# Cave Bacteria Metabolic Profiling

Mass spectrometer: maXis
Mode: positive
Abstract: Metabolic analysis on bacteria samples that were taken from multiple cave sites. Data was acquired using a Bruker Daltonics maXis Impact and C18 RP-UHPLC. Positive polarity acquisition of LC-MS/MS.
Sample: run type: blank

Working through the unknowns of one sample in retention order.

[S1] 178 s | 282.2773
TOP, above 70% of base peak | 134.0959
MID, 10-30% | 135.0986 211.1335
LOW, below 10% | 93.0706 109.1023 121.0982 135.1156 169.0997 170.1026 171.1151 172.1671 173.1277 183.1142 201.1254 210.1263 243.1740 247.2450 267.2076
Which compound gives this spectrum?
Tentative composition C18H36NO+. A better scan would help confirm this.

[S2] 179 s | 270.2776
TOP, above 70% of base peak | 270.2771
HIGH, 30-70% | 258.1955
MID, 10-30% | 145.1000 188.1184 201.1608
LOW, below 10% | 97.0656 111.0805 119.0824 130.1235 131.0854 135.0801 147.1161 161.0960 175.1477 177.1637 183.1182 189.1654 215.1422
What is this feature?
Unknown.

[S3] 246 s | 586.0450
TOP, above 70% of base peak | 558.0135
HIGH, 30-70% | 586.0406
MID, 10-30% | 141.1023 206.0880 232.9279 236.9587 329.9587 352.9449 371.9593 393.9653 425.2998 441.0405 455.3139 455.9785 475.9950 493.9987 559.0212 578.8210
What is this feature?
Mass differences fit C2H4 to 558.0135. Tentative formulas, best first: C15H23N3NaO16P2+ (score 0.16, explains 78%).

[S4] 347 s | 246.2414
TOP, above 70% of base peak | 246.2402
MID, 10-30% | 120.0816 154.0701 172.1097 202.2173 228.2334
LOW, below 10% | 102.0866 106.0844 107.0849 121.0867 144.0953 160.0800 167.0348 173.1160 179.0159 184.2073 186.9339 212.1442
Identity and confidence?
Tentative composition C14H32NO2+.

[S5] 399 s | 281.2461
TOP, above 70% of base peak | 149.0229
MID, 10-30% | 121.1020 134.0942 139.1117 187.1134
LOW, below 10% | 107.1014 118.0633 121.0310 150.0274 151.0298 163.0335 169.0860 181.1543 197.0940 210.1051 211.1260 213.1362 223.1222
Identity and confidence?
Low-mass fragments fit 121.1020 C9H13+.

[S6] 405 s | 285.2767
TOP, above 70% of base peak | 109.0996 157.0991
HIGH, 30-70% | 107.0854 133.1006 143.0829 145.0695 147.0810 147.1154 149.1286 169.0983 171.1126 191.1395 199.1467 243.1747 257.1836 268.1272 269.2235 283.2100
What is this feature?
Tentative composition C18H37O2+. A better scan would help confirm this. Much of the strong signal is not assigned to this ion.

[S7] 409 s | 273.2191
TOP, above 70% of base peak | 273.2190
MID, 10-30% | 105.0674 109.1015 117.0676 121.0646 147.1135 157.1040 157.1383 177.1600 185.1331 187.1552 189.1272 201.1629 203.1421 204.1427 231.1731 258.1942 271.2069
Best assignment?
Tentative composition C19H29O+. A better scan would help confirm this.

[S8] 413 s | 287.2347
TOP, above 70% of base peak | 287.2341 [C20H31O+ (precursor)]
HIGH, 30-70% | 285.2197
MID, 10-30% | 119.0837 133.1009 [C10H13+ (loss of C10H18O)] 143.0863 [C11H11+ (loss of C9H20O)] 145.0995 [C11H13+ (loss of C9H18O)] 161.0948 [C11H13O+ (loss of C9H18)] 199.1455 213.1628 [C16H21+ (loss of C4H10O)] 217.1553 227.1777 [C17H23+ (loss of C3H8O)]
LOW, below 10% | 95.0855 [C7H11+ (loss of C13H20O)] 121.0995 [C9H13+ (loss of C11H18O)] 161.1316 [C12H17+ (loss of C8H14O)] 171.1153 [C13H15+ (loss of C7H16O)] 185.1311 [C14H17+ (loss of C6H14O)] 231.1708 259.2063 [C18H27O+ (loss of C2H4)]
Annotation?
The ion is C20H31O+. A better scan would help confirm this.
